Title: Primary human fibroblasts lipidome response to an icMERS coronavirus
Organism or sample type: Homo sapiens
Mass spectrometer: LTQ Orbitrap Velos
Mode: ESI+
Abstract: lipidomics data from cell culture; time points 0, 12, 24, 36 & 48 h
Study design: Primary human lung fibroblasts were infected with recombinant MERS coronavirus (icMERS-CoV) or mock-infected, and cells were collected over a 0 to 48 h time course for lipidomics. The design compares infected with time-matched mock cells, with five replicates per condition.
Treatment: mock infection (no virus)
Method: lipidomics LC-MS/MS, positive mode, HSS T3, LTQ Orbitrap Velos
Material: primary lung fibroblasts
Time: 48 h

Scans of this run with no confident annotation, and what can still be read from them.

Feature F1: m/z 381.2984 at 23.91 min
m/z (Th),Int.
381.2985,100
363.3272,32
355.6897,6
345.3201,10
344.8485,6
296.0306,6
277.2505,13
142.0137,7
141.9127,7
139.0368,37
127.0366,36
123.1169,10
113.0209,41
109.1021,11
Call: Small ions: 142.0137 C5H4NO4+, 123.1169 C9H15+, 109.1021 C8H13+. Formula candidates: C21H42NaO4+ 0.08.

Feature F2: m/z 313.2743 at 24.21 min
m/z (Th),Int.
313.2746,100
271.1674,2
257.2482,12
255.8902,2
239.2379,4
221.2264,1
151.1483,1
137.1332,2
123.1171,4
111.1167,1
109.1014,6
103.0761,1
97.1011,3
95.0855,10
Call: Likely the lipid MG 16:0 (C19H38O4, [M+H-H2O]+). Estimated probability 0.73.
Peaks: 95.0855 = C7H11+ | 97.1011 = C7H13+ | 103.0761 = C5H11O2+ | 109.1014 = C8H13+ | 111.1167 = C8H15+ | 123.1171 = C9H15+ | 137.1332 = C10H17+ | 151.1483 = C11H19+ | 221.2264 = C16H29+ (C3H8O3 lost) | 239.2379 = C16H31O+ (C3H6O2 lost) | 257.2482 = C16H33O2+ (C3H4O lost) | 313.2746 = C19H37O3+ (precursor)

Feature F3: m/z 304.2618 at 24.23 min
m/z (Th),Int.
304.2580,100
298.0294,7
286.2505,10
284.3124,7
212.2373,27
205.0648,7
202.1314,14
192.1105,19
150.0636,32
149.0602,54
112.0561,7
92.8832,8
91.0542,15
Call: Losses from the precursor: H2O to 286.2505. Small ions: 91.0542 C7H7+. Possible markers: 91.0542 (benzyl or tropylium).

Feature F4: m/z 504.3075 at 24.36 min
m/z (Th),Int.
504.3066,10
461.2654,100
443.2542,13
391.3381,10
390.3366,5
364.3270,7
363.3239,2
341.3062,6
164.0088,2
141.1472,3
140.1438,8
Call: A weak lead: LPE 18:0, C23H48NO7P, [M+Na]+. Estimated probability 0.65.
Peaks: 140.1438 = C9H18N+ | 341.3062 = C21H41O3+ | 443.2542 = C21H41NaO6P+ (C2H7NO lost) | 461.2654 = C21H43NaO7P+ (C2H5N lost) | 504.3066 = C23H48NNaO7P+ (precursor)

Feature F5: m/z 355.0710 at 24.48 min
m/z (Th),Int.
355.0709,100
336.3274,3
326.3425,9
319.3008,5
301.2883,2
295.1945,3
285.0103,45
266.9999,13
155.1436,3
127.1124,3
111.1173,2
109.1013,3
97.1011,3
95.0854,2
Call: Reads as siloxane background ion. Estimated probability 0.95.

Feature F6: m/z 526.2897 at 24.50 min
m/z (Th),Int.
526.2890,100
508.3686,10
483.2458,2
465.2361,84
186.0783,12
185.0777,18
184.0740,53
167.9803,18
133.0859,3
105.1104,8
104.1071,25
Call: Small ions: 104.1071 C5H14NO+. Possible markers: 104.1071 (choline). Formula candidates: C27H41N3NaO6+ 0.10.

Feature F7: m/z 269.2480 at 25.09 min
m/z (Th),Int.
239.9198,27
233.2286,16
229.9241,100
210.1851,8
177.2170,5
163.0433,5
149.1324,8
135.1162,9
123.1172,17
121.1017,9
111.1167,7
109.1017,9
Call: Tentative composition C17H33O2+.

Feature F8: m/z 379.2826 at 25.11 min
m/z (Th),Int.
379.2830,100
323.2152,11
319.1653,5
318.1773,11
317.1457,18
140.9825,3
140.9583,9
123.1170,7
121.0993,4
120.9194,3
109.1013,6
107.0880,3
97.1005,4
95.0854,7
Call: Small ions: 123.1170 C9H15+, 109.1013 C8H13+, 95.0854 C7H11+.

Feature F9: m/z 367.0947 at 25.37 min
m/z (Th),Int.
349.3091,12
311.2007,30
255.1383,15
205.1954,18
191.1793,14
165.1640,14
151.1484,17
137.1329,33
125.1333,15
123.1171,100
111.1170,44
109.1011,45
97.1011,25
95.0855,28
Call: Small ions: 165.1640 C12H21+, 151.1484 C11H19+, 137.1329 C10H17+, 125.1333 C9H17+, 123.1171 C9H15+, 111.1170 C8H15+, 109.1011 C8H13+, 97.1011 C7H13+, 95.0855 C7H11+. Formula candidates: C18H20ClO6+ 0.24.

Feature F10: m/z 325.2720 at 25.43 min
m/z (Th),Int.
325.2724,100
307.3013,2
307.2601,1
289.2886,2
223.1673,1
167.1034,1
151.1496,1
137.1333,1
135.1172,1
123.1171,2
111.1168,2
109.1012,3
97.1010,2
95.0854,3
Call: Small ions: 123.1171 C9H15+, 111.1168 C8H15+, 109.1012 C8H13+, 97.1010 C7H13+, 95.0854 C7H11+.

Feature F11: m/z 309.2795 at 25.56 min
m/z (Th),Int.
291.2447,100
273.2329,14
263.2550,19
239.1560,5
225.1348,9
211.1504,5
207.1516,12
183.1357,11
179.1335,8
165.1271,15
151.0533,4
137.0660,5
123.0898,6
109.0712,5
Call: Ion formula C20H37O2+; adduct and structure open. A better scan would help confirm this. Some main peaks are unassigned, so the spectrum may be mixed.

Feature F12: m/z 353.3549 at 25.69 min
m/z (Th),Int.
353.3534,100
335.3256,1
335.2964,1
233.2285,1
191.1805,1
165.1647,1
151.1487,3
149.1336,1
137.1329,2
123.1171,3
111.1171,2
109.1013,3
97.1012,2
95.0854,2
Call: Small ions: 165.1647 C12H21+, 151.1487 C11H19+, 137.1329 C10H17+, 123.1171 C9H15+, 111.1171 C8H15+, 109.1013 C8H13+, 97.1012 C7H13+, 95.0854 C7H11+. Formula candidates: C22H45N2O+ 0.15.

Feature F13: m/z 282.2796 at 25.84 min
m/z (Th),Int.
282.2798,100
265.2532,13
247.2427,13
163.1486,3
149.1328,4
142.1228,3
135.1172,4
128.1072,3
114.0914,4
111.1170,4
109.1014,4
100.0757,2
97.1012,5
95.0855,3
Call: A weak lead: FA 18:1 amide, C18H35NO, [M+H]+. Estimated probability 0.53.
Peaks: 95.0855 = C7H11+ | 97.1012 = C7H13+ | 100.0757 = C5H10NO+ | 109.1014 = C8H13+ | 111.1170 = C8H15+ | 114.0914 = C6H12NO+ | 128.1072 = C7H14NO+ | 135.1172 = C10H15+ | 142.1228 = C8H16NO+ | 149.1328 = C11H17+ | 247.2427 = C18H31+ (H2O + NH3 lost) | 265.2532 = C18H33O+ (NH3 lost) | 282.2798 = C18H36NO+ (precursor)

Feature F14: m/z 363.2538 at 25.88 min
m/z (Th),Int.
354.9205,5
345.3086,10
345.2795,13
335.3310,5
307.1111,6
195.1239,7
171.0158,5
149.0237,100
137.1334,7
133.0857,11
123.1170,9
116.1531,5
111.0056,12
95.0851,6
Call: Tentative composition C22H35O4+. A better scan would help confirm this. Estimated probability 0.80.
Peaks: 95.0851 = C7H11+ | 123.1170 = C9H15+ | 137.1334 = C10H17+ | 149.0237 = C8H5O3+

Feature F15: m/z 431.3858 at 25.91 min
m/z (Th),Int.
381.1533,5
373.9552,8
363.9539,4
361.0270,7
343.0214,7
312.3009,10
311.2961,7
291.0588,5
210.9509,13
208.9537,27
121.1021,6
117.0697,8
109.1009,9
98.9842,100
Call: Small ions: 121.1021 C9H13+, 117.0697 C9H9+, 109.1009 C8H13+.

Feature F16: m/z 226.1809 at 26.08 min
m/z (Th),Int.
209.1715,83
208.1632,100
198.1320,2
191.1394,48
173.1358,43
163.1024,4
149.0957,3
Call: Ion formula C13H24NO2+; adduct and structure open. A better scan would help confirm this. Some main peaks are unassigned, so the spectrum may be mixed.

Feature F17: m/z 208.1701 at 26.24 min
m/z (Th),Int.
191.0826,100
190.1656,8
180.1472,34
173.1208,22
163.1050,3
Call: Tentative composition C13H22NO+. A better scan would help confirm this. Some main peaks are unassigned, so the spectrum may be mixed.

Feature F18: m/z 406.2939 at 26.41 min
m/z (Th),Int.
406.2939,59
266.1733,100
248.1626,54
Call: Tentative composition C22H41NNaO4+. Estimated probability 0.65.
Peaks: 248.1626 = C13H23NNaO2+ | 266.1733 = C13H25NNaO3+ | 406.2939 = C22H41NNaO4+ (precursor)

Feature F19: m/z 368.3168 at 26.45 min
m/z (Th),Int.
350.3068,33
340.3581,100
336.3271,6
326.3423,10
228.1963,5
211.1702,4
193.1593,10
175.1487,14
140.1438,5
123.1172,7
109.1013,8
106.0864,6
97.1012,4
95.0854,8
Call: Tentative composition C22H42NO3+. Some main peaks are unassigned, so the spectrum may be mixed.

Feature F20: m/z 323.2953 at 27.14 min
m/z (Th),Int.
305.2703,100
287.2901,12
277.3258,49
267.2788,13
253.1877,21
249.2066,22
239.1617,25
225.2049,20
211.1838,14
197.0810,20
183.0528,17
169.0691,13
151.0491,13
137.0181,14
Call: Ion formula C21H39O2+; adduct and structure open. A better scan would help confirm this. Some main peaks are unassigned, so the spectrum may be mixed.

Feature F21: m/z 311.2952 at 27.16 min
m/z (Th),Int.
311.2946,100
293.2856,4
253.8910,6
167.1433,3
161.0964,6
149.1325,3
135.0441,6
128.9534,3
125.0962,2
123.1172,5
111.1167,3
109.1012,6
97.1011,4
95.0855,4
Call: C20H39O2+; most likely C20H38O2 as [M+H]+. No structure assigned. Estimated probability 0.75.
Peaks: 95.0855 = C7H11+ | 97.1011 = C7H13+ | 109.1012 = C8H13+ | 111.1167 = C8H15+ | 123.1172 = C9H15+ | 125.0962 = C8H13O+ | 149.1325 = C11H17+ | 167.1433 = C11H19O+ | 293.2856 = C20H37O+ (H2O lost) | 311.2946 = C20H39O2+ (precursor)

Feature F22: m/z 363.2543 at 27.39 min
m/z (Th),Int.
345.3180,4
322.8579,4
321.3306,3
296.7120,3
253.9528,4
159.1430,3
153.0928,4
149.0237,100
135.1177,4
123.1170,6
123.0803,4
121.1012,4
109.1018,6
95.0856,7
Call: C22H35O4+; most likely C22H34O4 as [M+H]+. No structure assigned. A better scan would help confirm this. Estimated probability 0.90.
Peaks: 95.0856 = C7H11+ | 109.1018 = C8H13+ | 123.0803 = C8H11O+ | 123.1170 = C9H15+ | 149.0237 = C8H5O3+

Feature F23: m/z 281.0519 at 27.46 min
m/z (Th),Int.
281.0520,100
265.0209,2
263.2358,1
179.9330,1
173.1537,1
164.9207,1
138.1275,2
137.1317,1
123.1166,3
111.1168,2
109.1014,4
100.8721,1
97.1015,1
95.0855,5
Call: Not annotated.

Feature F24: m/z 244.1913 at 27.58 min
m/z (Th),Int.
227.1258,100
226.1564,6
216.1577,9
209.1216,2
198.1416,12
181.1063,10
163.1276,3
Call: Ion formula C13H26NO3+; adduct and structure open. A better scan would help confirm this. Some main peaks are unassigned, so the spectrum may be mixed.

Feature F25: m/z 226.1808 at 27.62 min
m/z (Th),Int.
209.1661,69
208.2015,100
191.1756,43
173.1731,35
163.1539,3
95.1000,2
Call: Ion formula C13H24NO2+; adduct and structure open. A better scan would help confirm this. Some main peaks are unassigned, so the spectrum may be mixed.

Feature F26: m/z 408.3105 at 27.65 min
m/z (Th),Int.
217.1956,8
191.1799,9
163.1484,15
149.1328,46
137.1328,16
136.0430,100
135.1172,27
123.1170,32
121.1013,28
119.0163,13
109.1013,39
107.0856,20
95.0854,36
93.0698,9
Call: Small ions: 163.1484 C12H19+, 149.1328 C11H17+, 137.1328 C10H17+, 135.1172 C10H15+, 123.1170 C9H15+, 121.1013 C9H13+, 109.1013 C8H13+, 107.0856 C8H11+, 95.0854 C7H11+, 93.0698 C7H9+.

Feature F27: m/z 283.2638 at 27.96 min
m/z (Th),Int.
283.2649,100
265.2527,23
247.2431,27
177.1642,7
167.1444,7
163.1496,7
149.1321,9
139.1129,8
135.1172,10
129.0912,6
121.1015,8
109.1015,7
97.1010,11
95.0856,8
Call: A weak lead: FA 18:1, C18H34O2, [M+H]+. Estimated probability 0.54.
Peaks: 95.0856 = C7H11+ | 97.1010 = C7H13+ | 109.1015 = C8H13+ | 121.1015 = C9H13+ | 129.0912 = C7H13O2+ | 135.1172 = C10H15+ | 139.1129 = C9H15O+ | 149.1321 = C11H17+ | 247.2431 = C18H31+ (2 H2O lost) | 265.2527 = C18H33O+ (H2O lost) | 283.2649 = C18H35O2+ (precursor)

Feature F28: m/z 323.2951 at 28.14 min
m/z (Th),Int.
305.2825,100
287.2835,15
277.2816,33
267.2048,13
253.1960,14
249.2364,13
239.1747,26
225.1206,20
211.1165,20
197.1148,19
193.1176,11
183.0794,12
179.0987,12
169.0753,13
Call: Ion formula C21H39O2+; adduct and structure open. A better scan would help confirm this. Some main peaks are unassigned, so the spectrum may be mixed.

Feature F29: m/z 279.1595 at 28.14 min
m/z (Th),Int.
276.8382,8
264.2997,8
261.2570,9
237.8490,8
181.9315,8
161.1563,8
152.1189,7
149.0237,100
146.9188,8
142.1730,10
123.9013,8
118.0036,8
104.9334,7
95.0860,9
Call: C16H23O4+; most likely C16H22O4 as [M+H]+. No structure assigned. Estimated probability 0.86.
Peaks: 95.0860 = C7H11+ | 149.0237 = C8H5O3+
Ranked candidates for C16H22O4 [M+H]+: 19% Dibutyl phthalate, CCCCOC(=O)c1ccccc1C(=O)OCCCC | 5% Octyl hydrogen phthalate, CCCCCCCCOC(=O)c1ccccc1C(=O)O | 5% Diisobutyl phthalate, CC(C)COC(=O)c1ccccc1C(=O)OCC(C)C | 3% 2-Methyl butyl propyl phthalate, CCCOC(=O)c1ccccc1C(=O)OCC(C)CC | 68% none of these
